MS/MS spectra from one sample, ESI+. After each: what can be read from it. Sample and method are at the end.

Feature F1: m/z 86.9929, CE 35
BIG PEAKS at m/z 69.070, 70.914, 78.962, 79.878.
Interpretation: Likely inorganic or metal-containing ion. Retention 0.6 min.

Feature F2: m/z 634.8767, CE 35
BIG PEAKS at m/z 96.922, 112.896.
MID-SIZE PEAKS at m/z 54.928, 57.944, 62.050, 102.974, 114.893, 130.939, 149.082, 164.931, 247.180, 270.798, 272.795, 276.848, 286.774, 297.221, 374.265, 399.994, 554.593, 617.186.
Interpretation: Likely inorganic or metal-containing ion. The spectrum may be mixed. Retention 0.7 min.

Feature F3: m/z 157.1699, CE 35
BIG PEAKS at m/z 58.066 [C3H8N+ (loss of C6H13N)].
MID-SIZE PEAKS at m/z 55.055 [C4H7+], 69.070 [C5H9+ (loss of C4H12N2)], 83.086 [C6H11+ (loss of C3H10N2)], 140.144 [C9H18N+ (loss of NH3)], 157.171 [C9H21N2+ precursor].
SMALL PEAKS at m/z 57.070 [C4H9+], 59.050, 60.056, 67.055, 79.055 [C6H7+ (loss of C3H14N2)], 81.070 [C6H9+ (loss of C3H12N2)], 83.050, 93.070, 97.065, 97.102 [C7H13+ (loss of C2H8N2)], 98.985, 144.089.
Interpretation: Tentatively 4-Amino-2,2,6,6-tetramethylpyridine, CC1(C)CC(N)CC(C)(C)N1 (C9H20N2, [M+H]+). Likely class: Piperidines. Retention 0.7 min.
Possible structures for C9H20N2 [M+H]+ (probability): 4-Amino-2,2,6,6-tetramethylpyridine, CC1(C)CC(N)CC(C)(C)N1 (0.62); none of these (0.38)

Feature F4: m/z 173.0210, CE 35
BIG PEAKS at m/z 98.985 [H4O4P+ (loss of C3H6O2)].
SMALL PEAKS at m/z 55.055, 57.034 [C3H5O+], 61.040, 67.055, 71.049, 75.044, 81.045, 81.070, 82.053, 83.061, 83.086, 90.904, 95.086, 109.040, 109.102, 111.056, 113.884, 132.134, 143.142, 155.045.
Interpretation: Ion formula probably C3H10O6P+. Possibly formed in the source. Retention 0.7 min.

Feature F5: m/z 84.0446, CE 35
BIG PEAKS at m/z 56.050 [C3H6N+ (loss of CO)], 84.045 [C4H6NO+ precursor].
MID-SIZE PEAKS at m/z 53.145, 64.660, 67.626, 80.868.
Interpretation: Composition C4H6NO+; not identified further. Possibly formed in the source. Retention 0.7 min.

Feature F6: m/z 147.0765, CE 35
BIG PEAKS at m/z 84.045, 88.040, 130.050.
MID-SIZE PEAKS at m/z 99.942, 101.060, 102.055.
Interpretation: Losses from the precursor: NH3 to 130.050, CH3NO to 102.055. Small ions: 130.050 C5H8NO3+, 102.055 C4H8NO2+, 101.060 C5H9O2+, 88.040 C3H6NO2+, 84.045 C4H6NO+. Retention 0.8 min.

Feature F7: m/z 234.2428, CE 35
BIG PEAKS at m/z 57.070 [C4H9+], 59.050 [C3H7O+], 71.086 [C5H11+], 73.029, 116.964.
MID-SIZE PEAKS at m/z 55.935, 72.938, 85.102 [C6H13+], 90.948, 133.967, 134.974, 151.977, 161.962, 188.093.
SMALL PEAKS at m/z 56.943, 57.034 [C3H5O+], 62.065, 74.953, 84.968, 87.961, 187.942, 202.894, 206.959.
Interpretation: C13H32NO2+; most likely C13H28O2 as [M+NH4]+. No structure assigned. Likely class: Organooxygen compounds. A better scan would help confirm this. The spectrum may be mixed. Retention 1.0 min.

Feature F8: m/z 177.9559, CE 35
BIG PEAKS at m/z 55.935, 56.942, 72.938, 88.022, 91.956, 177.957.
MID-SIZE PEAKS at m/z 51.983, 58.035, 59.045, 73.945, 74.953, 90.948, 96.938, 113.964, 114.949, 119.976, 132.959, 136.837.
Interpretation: Likely inorganic or metal-containing ion. Retention 1.6 min.

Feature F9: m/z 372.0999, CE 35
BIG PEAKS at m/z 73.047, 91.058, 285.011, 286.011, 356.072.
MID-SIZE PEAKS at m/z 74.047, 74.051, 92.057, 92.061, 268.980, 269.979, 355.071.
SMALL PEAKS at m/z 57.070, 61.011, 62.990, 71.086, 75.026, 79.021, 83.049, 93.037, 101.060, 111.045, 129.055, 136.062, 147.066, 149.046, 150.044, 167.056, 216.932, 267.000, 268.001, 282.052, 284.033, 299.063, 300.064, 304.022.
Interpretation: Small ions: 111.045 C6H7O2+, 101.060 C5H9O2+. Retention 1.6 min.

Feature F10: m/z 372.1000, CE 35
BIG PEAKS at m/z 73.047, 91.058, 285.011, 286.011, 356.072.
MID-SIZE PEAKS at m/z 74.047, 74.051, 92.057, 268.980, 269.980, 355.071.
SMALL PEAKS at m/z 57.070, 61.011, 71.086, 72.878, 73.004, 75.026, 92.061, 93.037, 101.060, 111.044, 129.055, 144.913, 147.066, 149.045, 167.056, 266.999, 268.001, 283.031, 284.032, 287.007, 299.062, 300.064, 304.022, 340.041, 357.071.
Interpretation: Small ions: 129.055 C6H9O3+, 111.044 C6H7O2+. Retention 2.5 min.

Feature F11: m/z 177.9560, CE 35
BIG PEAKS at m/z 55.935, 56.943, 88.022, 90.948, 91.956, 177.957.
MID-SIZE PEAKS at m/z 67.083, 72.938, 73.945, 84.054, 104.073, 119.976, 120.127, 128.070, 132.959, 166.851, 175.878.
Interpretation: Likely inorganic or metal-containing ion. Retention 3.2 min.

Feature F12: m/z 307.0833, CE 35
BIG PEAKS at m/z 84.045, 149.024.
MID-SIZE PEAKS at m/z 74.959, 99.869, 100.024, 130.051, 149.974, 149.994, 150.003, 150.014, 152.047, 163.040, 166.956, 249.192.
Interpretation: Likely multiply charged ion. Another ion of the same compound would help confirm this. Retention 3.3 min.

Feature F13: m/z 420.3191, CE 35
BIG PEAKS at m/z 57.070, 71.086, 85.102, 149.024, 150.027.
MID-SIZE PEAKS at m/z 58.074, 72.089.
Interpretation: [M+H]+ of C26H42O4; a weak lead is Diisononyl phthalate, CC(C)CCCCCCOC(=O)c1ccccc1C(=O)OCCCCCCC(C)C or something close to it. Likely class: Benzene and substituted derivatives. What was isolated is the M+1 isotope of that ion. Retention 4.1 min.

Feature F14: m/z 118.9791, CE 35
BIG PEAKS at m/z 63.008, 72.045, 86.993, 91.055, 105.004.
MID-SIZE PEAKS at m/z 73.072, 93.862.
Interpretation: No annotation. The spectrum may be mixed. Retention 5.0 min.

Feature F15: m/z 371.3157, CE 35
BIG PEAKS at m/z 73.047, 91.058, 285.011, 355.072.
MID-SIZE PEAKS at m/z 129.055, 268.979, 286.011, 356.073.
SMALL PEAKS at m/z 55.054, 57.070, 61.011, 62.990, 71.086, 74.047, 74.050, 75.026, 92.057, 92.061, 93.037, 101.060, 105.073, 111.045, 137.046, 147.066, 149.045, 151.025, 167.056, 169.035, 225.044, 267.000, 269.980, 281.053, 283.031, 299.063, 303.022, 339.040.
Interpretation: Composition C22H43O4+; not identified further. Much of the strong signal is not assigned to this ion. The spectrum may be mixed. Retention 5.1 min.

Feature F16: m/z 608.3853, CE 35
BIG PEAKS at m/z 89.060 [C4H9O2+ (*CCOCCO)], 133.086 [C6H13O3+ (*CCOCCOCCO)].
MID-SIZE PEAKS at m/z 59.952, 87.044 [C4H7O2+], 103.867, 118.056, 167.827, 177.113 [C8H17O4+ (*CCOCCOCCOCCO)], 189.003 [C6H5O7+], 252.095, 591.363 [C26H55O14+ (loss of NH3)].
Interpretation: Likely HO-PEG13-OH, OCCOCCOCCOCCOCCOCCOCCOCCOCCOCCOCCOCCOCCO (C26H54O14, [M+NH4]+). Likely class: Organooxygen compounds. Retention 8.0 min.
Possible structures for C26H54O14 [M+NH4]+ (probability): HO-PEG13-OH, OCCOCCOCCOCCOCCOCCOCCOCCOCCOCCOCCOCCOCCO (0.74); none of these (0.26)

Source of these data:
Organism or sample type: Vibrio cholerae
Instrument: Thermo Fusion Orbitrap
Sample metadata: strain: N16961 background; genotype: wild type; method: rp pos; material: bacterial cells; sample source: Bacterial origin
Title: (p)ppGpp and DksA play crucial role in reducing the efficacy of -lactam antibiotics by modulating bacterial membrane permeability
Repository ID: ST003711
